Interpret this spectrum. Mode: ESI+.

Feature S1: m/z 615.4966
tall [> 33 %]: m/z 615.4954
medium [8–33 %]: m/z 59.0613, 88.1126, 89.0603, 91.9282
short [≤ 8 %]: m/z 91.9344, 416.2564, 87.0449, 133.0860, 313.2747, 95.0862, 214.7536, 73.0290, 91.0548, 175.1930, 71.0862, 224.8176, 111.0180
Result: Ion formula probably C37H68NaO5+. Eluted at 13.6 min.

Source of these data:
Organism or sample type: Homo sapiens
Mass spectrometer: Q-Exactive
Preparation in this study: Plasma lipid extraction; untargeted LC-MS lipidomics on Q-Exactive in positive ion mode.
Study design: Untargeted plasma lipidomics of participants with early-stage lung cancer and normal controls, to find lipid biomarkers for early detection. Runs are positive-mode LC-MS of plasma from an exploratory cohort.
Material: plasma
Method: positive mode LC-MS, Q-Exactive
Clinical group: normal control
Title: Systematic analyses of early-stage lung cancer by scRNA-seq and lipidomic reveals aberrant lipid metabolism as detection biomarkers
